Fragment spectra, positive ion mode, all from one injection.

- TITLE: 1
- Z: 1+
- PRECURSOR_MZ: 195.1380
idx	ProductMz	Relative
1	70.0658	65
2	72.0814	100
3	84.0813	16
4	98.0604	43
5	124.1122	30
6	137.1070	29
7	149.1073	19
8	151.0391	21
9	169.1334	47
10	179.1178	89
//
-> By mass alone: 149.1073 C9H13N2+, 137.1070 C8H13N2+, 124.1122 C8H14N+. Formula: undetermined. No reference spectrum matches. It comes off at 503 s.

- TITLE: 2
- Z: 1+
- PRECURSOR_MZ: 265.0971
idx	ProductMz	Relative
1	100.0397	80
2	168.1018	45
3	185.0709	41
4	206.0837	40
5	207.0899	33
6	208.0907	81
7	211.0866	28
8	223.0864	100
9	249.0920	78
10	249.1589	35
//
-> Tentative composition C16H13N2O2+. It comes off at 505 s.

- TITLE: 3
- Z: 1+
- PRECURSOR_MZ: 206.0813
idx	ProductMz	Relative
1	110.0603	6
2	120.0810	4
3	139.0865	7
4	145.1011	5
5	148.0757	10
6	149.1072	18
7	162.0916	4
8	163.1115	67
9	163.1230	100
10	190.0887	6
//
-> Tentative composition C11H12NO3+. This scan alone may not settle the call. Some main peaks are unassigned, so the spectrum may be mixed. It comes off at 506 s.

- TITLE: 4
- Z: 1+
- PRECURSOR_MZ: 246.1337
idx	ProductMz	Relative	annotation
1	83.0861	40	C6H11+ (loss of C5H9NO5)
2	86.0969	13	C5H12N+ (loss of C6H8O5)
3	93.0704	14	C7H9+ (loss of C4H11NO5)
4	100.0397	89	C4H6NO2+ (loss of C7H14O3)
5	111.0807	20	C7H11O+ (loss of C4H9NO4)
6	128.1071	43	C7H14NO+ (loss of C4H6O4)
7	182.1175	18	C10H16NO2+ (loss of CH2O2 + H2O)
8	200.0704	10
9	228.0609	10
10	228.1186	100
//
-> Likely formula C11H19NO5 ([M+H]+, ion C11H20NO5+). Likely class: Fatty Acyls. It comes off at 506 s.
Chance of each structure for C11H19NO5 [M+H]+: O=C(O)CCCCCCNC(=O)CCC(=O)O (in silico): 0.14; 6-(3-carboxypropanoylamino)-2-methylhexanoic acid, CC(CCCCNC(=O)CCC(=O)O)C(=O)O: 0.05; other: 0.81

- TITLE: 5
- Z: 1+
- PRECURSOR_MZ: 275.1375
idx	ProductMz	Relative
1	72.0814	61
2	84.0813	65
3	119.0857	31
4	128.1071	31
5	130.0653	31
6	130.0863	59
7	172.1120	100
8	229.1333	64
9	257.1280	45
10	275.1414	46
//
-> Neutral losses: H2O to 257.1280, CH2O2 to 229.1333. By mass alone: 172.1120 C12H14N+, 130.0863 C6H12NO2+, 130.0653 C9H8N+, 128.1071 C7H14NO+, 119.0857 C9H11+, 84.0813 C5H10N+. Commonly read as 130.0653 (indole methylene), 84.0813 (lysine or pipecolate immonium), though other structures fit. Formula: undetermined. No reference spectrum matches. It comes off at 506 s.

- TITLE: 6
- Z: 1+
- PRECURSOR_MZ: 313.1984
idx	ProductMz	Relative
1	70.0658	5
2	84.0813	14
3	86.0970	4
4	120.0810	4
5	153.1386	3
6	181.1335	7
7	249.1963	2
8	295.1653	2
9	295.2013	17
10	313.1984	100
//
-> By mass alone: 153.1386 C9H17N2+, 120.0810 C8H10N+, 86.0970 C5H12N+, 84.0813 C5H10N+. Commonly read as 120.0810 (phenylalanine immonium), 86.0970 (leucine or isoleucine immonium), 84.0813 (lysine or pipecolate immonium), though other structures fit. Formula: undetermined. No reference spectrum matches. It comes off at 507 s.

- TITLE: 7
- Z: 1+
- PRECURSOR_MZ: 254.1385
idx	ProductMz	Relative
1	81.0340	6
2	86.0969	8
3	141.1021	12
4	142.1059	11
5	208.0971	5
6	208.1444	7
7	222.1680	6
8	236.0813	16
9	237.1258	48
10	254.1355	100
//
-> Neutral losses: C2H6O to 208.0971. By mass alone: 86.0969 C5H12N+, 81.0340 C5H5O+. Commonly read as 86.0969 (leucine or isoleucine immonium), though other structures fit. Formula: undetermined. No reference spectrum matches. It comes off at 507 s.

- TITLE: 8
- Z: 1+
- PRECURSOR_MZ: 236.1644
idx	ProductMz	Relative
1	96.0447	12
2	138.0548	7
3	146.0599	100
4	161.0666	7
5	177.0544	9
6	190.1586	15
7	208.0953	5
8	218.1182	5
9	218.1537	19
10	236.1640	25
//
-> The ion is C14H22NO2+. It comes off at 508 s.

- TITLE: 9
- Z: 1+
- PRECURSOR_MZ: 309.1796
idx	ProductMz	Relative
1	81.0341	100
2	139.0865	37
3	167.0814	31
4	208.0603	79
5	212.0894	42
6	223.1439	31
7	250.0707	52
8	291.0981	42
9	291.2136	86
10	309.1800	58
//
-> By mass alone: 167.0814 C8H11N2O2+, 139.0865 C7H11N2O+, 81.0341 C5H5O+. Formula: undetermined. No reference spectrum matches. It comes off at 509 s.

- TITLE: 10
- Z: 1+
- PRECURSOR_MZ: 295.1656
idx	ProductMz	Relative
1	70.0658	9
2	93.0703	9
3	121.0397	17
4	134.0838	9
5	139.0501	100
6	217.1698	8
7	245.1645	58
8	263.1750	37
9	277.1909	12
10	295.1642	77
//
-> Tentative formulas, best first: C15H23N2O4+ (score 0.71, explains 84%). If right, neutral C15H22N2O4, [M+H]+. If C15H23N2O4+: peaks explained: 217.1698 C14H21N2+, 139.0501 C6H7N2O2+, 121.0397 C6H5N2O+, 93.0703 C7H9+, 70.0658 C4H8N+. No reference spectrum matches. It comes off at 511 s.

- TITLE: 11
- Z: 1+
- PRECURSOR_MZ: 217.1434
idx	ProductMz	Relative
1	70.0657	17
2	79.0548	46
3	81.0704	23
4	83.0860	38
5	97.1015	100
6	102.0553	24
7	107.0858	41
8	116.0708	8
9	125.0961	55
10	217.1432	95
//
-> By mass alone: 125.0961 C8H13O+, 97.1015 C7H13+, 83.0860 C6H11+, 81.0704 C6H9+. Formula: undetermined. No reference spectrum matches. It comes off at 511 s.

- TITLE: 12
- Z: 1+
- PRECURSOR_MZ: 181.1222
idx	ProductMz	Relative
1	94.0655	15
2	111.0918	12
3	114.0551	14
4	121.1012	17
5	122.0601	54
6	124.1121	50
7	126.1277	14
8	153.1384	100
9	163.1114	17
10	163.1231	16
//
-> Likely formula C11H16O2 ([M+H]+, ion C11H17O2+). Some main peaks are unassigned, so the spectrum may be mixed. It comes off at 512 s.

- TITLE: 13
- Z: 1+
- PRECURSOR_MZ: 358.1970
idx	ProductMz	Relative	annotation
1	70.0658	26	C4H8N+
2	72.0814	9	C4H10N+
3	81.0704	8	C6H9+
4	84.0813	9	C5H10N+
5	86.0970	100	C5H12N+
6	102.0917	46	C5H12NO+
7	116.0708	72	C5H10NO2+
8	158.1175	8	C8H16NO2+
9	172.1331	9	C9H18NO2+ (loss of C7H10N2O4)
10	186.1488	10	C10H20NO2+ (loss of C6H8N2O4)
//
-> Likely formula C16H27N3O6 ([M+H]+, ion C16H28N3O6+). It comes off at 513 s.

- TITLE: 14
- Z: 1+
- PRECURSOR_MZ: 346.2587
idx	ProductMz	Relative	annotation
1	70.0658	87
2	86.0970	98
3	121.0651	71	C8H9O+
4	138.0550	70
5	241.0974	100
6	242.0530	72
7	287.1024	76
8	301.1180	82
9	329.1127	87
10	329.1875	74
//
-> Tentative composition C18H36NO5+. It comes off at 513 s.

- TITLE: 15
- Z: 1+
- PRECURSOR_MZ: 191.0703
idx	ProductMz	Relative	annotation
1	91.0547	44	C7H7+ (loss of C4H4O3)
2	93.0703	22	C7H9+ (loss of C4H2O3)
3	105.0702	51	C8H9+ (loss of C3H2O3)
4	119.0493	22	C8H7O+ (loss of C3H4O2)
5	119.0857	38	C9H11+ (loss of C2O3)
6	133.0760	20
7	133.1012	100
8	147.1168	35
9	175.1110	22
10	175.1230	26
//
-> The ion is C11H11O3+. It comes off at 514 s.

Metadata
Mass spectrometer: Q Exactive
Run details: medium: modified maltose-yeast extract-malt extract agar; run type: medium control
Dataset: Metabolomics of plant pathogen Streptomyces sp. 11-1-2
